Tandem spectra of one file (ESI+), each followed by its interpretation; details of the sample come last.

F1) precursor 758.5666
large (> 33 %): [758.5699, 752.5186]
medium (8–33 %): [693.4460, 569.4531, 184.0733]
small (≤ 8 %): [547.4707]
Composition C42H81NO8P+; not identified further. A better scan would help confirm this. It comes off at 5.7 min.

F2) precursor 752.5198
large (> 33 %): [752.5207 [C40H76NNaO8P+ precursor]]
medium (8–33 %): [693.4465 [C37H67NaO8P+ loss of C3H9N], 569.4540]
small (≤ 8 %): [750.1072, 735.5814, 735.4598, 600.4804, 573.5280 [C38H69O3+], 572.5231 [C34H70NO5+], 555.5270, 547.4725, 439.3454, 411.3477, 411.3126, 355.2491 [C20H35O5+], 184.0735, 146.9810 [C2H5NaO4P+]]
Ion C40H76NNaO8P+, likely [M+Na]+ of C40H76NO8P; structure open. Class: Glycerophospholipids. (p = 0.94). It comes off at 5.7 min.

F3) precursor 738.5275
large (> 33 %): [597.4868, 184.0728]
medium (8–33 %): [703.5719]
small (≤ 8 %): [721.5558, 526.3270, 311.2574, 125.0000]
Ranked ion formulas (unconfirmed): C38H77NO10P+ (83% of fragment height). It comes off at 6.0 min.

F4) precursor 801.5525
large (> 33 %): [801.5524 [C48H73N4O6+ precursor], 219.1747 [C15H23O+]]
medium (8–33 %): [784.5250 [C48H70N3O6+ loss of NH3], 780.5532, 184.0737]
[M+NH4]+ of C48H69N3O6; best candidate, uncertain: Irganox 3114, CC(C)(C)c1cc(Cn2c(=O)n(Cc3cc(C(C)(C)C)c(O)c(C(C)(C)C)c3)c(=O)n(Cc3cc(C(C)(C)C)c(O)c(C(C)(C)C)c3)c2=O)cc(C(C)(C)C)c1O. A better scan would help confirm this. (p = 0.62). It comes off at 5.8 min.
Structure candidates for C48H69N3O6 [M+NH4]+, most likely first: Irganox 3114, CC(C)(C)c1cc(Cn2c(=O)n(Cc3cc(C(C)(C)C)c(O)c(C(C)(C)C)c3)c(=O)n(Cc3cc(C(C)(C)C)c(O)c(C(C)(C)C)c3)c2=O)cc(C(C)(C)C)c1O 0.62; not listed 0.38

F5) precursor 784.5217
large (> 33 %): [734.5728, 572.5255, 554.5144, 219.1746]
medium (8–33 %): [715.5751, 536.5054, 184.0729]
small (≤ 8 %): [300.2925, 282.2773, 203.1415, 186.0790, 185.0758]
Best ion formula, uncertain: C48H70N3O6+. A better scan would help confirm this. It comes off at 5.7 min.

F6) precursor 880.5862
large (> 33 %): [792.5505, 603.5338 [C39H71O4+]]
medium (8–33 %): [880.5885 [C45H87NO13P+ precursor], 863.5652 [C45H84O13P+ loss of NH3], 184.0725 [C5H15NO4P+]]
small (≤ 8 %): [703.5737 [C40H79O9+]]
Best ion formula, uncertain: C45H87NO13P+. A better scan would help confirm this. (p = 0.89). It comes off at 5.9 min.

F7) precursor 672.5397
large (> 33 %): [672.5411 [C38H74NO8+ precursor], 637.5031 [C38H69O7+ loss of H2O + NH3], 483.3697 [C28H51O6+], 467.4087 [C29H55O4+], 227.1276 [C12H19O4+]]
medium (8–33 %): [655.5200 [C38H71O8+ loss of NH3], 511.4006 [C30H55O6+], 399.2747 [C22H39O6+]]
small (≤ 8 %): [655.4462, 371.2437 [C20H35O6+], 239.2406, 189.1125 [C9H17O4+], 171.1024, 155.1427, 125.0990]
Best ion formula, uncertain: C38H74NO8+. It comes off at 5.8 min.

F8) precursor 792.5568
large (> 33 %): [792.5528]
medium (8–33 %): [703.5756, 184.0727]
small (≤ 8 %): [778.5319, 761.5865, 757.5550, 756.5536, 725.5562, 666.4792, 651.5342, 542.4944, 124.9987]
Best ion formula, uncertain: C45H79NO8P+. It comes off at 5.9 min.

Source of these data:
Species: Mus musculus
Run details: time: 10 months; treatment: maternal Western diet plus BPA; material: plasma
Title: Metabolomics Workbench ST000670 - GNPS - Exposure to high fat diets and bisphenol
